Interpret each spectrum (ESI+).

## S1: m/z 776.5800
strong (>30%): 184.074
medium (5-30%): 86.097 [C5H12N+] 91.932 125.000 [C2H6O4P+] 776.582 [precursor]
weak (<5%): 60.082 89.060 146.982 185.077 725.560
-> Likely formula C42H82NO9P ([M+H]+, ion C42H83NO9P+). Class: Glycerophospholipids. (p = 0.85). tR 727 s.

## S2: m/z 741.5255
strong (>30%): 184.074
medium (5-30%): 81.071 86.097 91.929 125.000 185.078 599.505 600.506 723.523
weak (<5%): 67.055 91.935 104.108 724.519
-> Ion formula probably C41H75NO8P+. What was isolated is the M+1 isotope of that ion. (p = 0.69). tR 727 s.

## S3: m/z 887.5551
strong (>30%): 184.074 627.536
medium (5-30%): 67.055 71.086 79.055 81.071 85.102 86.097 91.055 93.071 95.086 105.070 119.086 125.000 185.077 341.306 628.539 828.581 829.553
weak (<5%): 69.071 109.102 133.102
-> Fragments with one fitting formula: 105.070 C8H9+, 95.086 C7H11+, 93.071 C7H9+, 91.055 C7H7+, 86.097 C5H12N+, 85.102 C6H13+, 81.071 C6H9+, 79.055 C6H7+, 71.086 C5H11+, 67.055 C5H7+. tR 728 s.

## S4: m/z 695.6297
strong (>30%): 695.630 [precursor]
medium (5-30%): 58.066 [C3H8N+] 59.061 [C2H7N2+] 60.082 [C3H10N+] 67.055 [C5H7+] 69.071 [C5H9+] 81.071 [C6H9+] 83.086 [C6H11+] 88.113 [C5H14N+] 91.932 95.086 [C7H11+] 144.102 [C7H14NO2+] 162.113 [C7H16NO3+] 228.232 [C14H30NO+] 306.317 [C21H40N+] 380.355 [C24H46NO2+] 398.364 [C24H48NO3+] 485.436 [C28H57N2O4+] 534.527 [C35H68NO2+] 590.555 [C38H72NO3+] 651.640 [C41H83N2O3+]
weak (<5%): 516.522 [C35H66NO+]
-> Ion formula probably C42H83N2O5+. (p = 0.76). tR 728 s.

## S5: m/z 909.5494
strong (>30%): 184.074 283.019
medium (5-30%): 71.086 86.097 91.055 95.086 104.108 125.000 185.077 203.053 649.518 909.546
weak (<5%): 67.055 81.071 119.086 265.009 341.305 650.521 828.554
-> Fragments with one fitting formula: 104.108 C5H14NO+, 95.086 C7H11+, 91.055 C7H7+, 86.097 C5H12N+, 71.086 C5H11+. tR 729 s.

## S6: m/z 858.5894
strong (>30%): 184.074
medium (5-30%): 86.097 [C5H12N+] 125.000 [C2H6O4P+]
weak (<5%): 60.082 91.930 104.107 185.077
-> Ion formula probably C46H85NO11P+. Class: Glycerophospholipids. (p = 0.80). tR 729 s.

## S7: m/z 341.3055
strong (>30%): 71.086 [C5H11+] 91.930 301.142 341.306 [precursor]
medium (5-30%): 57.071 [C4H9+] 69.070 [C5H9+] 81.071 [C6H9+] 83.086 [C6H11+] 85.102 [C6H13+] 95.052 95.086 [C7H11+] 103.064 103.076 [C5H11O2+] 109.102 [C8H13+] 114.887 283.263 [C18H35O2+] 322.998
weak (<5%): 50.012 51.076 67.055 [C5H7+]
-> The ion is C21H41O3+. Class: Glycerolipids. (p = 0.94). tR 730 s.

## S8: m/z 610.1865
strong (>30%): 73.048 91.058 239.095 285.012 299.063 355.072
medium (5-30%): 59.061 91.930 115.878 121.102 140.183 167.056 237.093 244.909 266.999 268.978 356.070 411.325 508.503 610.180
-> Reads as siloxane background ion. (p = 0.95). tR 731 s.

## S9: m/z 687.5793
strong (>30%): 86.097 [C5H12N+] 104.108 [C5H14NO+] 184.074 687.580 [precursor]
medium (5-30%): 57.071 [C4H9+] 71.086 [C5H11+] 73.047 89.060 91.058 95.086 [C7H11+] 125.000 266.285 [C18H36N+] 504.515 [C34H66NO+] 511.402 512.405 628.505 [C36H71NO5P+]
weak (<5%): 73.029 [C3H5O2+] 81.071 [C6H9+] 91.929 91.934 133.086 540.437
-> Ion formula probably C39H80N2O5P+. (p = 0.70). tR 732 s.

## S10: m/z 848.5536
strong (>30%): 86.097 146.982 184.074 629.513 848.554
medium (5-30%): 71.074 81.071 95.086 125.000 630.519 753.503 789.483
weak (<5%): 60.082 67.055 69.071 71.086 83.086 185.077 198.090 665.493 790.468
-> Losses from the precursor: C3H9N to 789.483. Fragments with one fitting formula: 95.086 C7H11+, 86.097 C5H12N+, 81.071 C6H9+. tR 734 s.

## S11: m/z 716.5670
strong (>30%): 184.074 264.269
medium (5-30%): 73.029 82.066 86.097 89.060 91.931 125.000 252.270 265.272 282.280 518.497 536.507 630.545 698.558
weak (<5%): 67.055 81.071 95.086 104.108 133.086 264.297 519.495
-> Losses from the precursor: H2O to 698.558, C6H12O6 to 536.507. Fragments with one fitting formula: 89.060 C4H9O2+, 86.097 C5H12N+, 82.066 C5H8N+, 73.029 C3H5O2+. tR 734 s.

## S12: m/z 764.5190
strong (>30%): 184.074 623.505 624.508
medium (5-30%): 57.071 [C4H9+] 67.055 [C5H7+] 69.071 [C5H9+] 71.086 [C5H11+] 79.055 [C6H7+] 81.071 [C6H9+] 83.086 [C6H11+] 85.102 [C6H13+] 86.097 [C5H12N+] 91.055 [C7H7+] 93.071 [C7H9+] 95.086 [C7H11+] 105.071 [C8H9+] 109.102 [C8H13+] 117.070 [C9H9+] 119.086 [C9H11+] 131.086 [C10H11+] 145.101 [C11H13+] 313.274 [C19H37O3+]
-> The ion is C43H75NO8P+. Class: Glycerophospholipids. (p = 0.92). tR 735 s.

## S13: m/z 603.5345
strong (>30%): 67.055 [C5H7+] 81.071 [C6H9+] 95.086 [C7H11+] 427.252 603.536 [precursor]
medium (5-30%): 55.055 [C4H7+] 57.071 [C4H9+] 69.071 [C5H9+] 71.086 [C5H11+] 79.055 [C6H7+] 83.086 [C6H11+] 85.102 [C6H13+] 93.071 [C7H9+] 97.102 [C7H13+] 109.102 [C8H13+] 121.101 [C9H13+] 123.117 [C9H15+] 214.987 229.002
weak (<5%): 91.055 [C7H7+] 91.933 107.086 [C8H11+]
-> Ion formula probably C39H71O4+. tR 735 s.

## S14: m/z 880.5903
strong (>30%): 184.074 603.536 [C39H71O4+]
medium (5-30%): 67.055 [C5H7+] 69.071 [C5H9+] 71.086 [C5H11+] 81.071 [C6H9+] 83.086 [C6H11+] 85.102 [C6H13+] 86.097 95.086 [C7H11+] 109.102 [C8H13+] 125.000 [C2H6O4P+] 185.077 604.540 880.593 [precursor]
weak (<5%): 79.055 91.929 93.071 97.102 121.102 123.117 [C9H15+] 146.982
-> The ion is C45H87NO13P+. Class: Glycerophospholipids. A better scan would help confirm this. (p = 0.94). tR 735 s.

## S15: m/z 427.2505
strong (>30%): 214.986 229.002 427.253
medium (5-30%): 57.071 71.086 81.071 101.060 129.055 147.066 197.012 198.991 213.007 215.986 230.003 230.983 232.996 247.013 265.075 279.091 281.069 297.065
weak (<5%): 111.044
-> Fragments with one fitting formula: 81.071 C6H9+, 71.086 C5H11+, 57.071 C4H9+. tR 736 s.

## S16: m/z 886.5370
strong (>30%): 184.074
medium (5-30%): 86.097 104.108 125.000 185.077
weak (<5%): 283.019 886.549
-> Fragments with one fitting formula: 104.108 C5H14NO+, 86.097 C5H12N+. tR 739 s.

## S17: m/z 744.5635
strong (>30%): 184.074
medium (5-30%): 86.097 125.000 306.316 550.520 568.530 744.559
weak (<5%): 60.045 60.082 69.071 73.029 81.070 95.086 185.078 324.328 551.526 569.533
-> Losses from the precursor: C6H8O6 to 568.530. Fragments with one fitting formula: 86.097 C5H12N+. tR 740 s.

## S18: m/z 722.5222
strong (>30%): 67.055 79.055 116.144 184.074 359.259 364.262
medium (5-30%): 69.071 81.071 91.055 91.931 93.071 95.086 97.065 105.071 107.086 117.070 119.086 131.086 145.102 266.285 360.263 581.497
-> Fragments with one fitting formula: 131.086 C10H11+, 119.086 C9H11+, 116.144 C7H18N+, 107.086 C8H11+, 105.071 C8H9+, 95.086 C7H11+, 93.071 C7H9+, 91.055 C7H7+, 81.071 C6H9+, 79.055 C6H7+, 69.071 C5H9+, 67.055 C5H7+. Candidate ion formulas, none certain: C41H72NO9+ (92% of fragment height). tR 740 s.

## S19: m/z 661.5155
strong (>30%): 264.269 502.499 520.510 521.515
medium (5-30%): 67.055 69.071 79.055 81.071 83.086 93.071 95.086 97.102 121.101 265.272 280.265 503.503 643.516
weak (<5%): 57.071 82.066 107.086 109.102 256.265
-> Fragments with one fitting formula: 97.102 C7H13+, 95.086 C7H11+, 93.071 C7H9+, 83.086 C6H11+, 81.071 C6H9+, 79.055 C6H7+, 69.071 C5H9+, 67.055 C5H7+. Candidate ion formulas, none certain: C39H69N2O6+ (88% of fragment height). tR 740 s.

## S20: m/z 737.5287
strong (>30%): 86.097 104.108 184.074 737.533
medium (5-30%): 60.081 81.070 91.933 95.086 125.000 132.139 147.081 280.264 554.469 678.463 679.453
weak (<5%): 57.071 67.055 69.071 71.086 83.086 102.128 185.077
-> Fragments with one fitting formula: 132.139 C7H18NO+, 104.108 C5H14NO+, 95.086 C7H11+, 86.097 C5H12N+, 81.070 C6H9+, 60.081 C3H10N+. tR 742 s.

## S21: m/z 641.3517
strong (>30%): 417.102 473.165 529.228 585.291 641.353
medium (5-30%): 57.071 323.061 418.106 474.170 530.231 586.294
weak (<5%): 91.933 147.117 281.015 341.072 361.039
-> Losses from the precursor: C4H8 to 585.291. Fragments with one fitting formula: 57.071 C4H9+. tR 743 s.

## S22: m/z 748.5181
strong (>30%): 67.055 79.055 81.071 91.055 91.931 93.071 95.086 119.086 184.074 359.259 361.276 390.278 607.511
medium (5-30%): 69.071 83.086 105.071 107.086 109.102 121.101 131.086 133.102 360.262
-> Fragments with one fitting formula: 109.102 C8H13+, 107.086 C8H11+, 105.071 C8H9+, 95.086 C7H11+, 93.071 C7H9+, 91.055 C7H7+, 83.086 C6H11+, 81.071 C6H9+, 79.055 C6H7+, 69.071 C5H9+, 67.055 C5H7+. tR 743 s.

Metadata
Organism: Homo sapiens
Mass spectrometer: Q-Exactive
Preparation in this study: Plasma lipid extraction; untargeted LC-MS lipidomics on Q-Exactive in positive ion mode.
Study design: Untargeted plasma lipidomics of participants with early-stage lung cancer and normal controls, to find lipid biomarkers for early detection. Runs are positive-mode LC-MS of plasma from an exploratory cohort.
Material: plasma
Clinical group: normal control
Method: positive mode LC-MS, Q-Exactive
Dataset: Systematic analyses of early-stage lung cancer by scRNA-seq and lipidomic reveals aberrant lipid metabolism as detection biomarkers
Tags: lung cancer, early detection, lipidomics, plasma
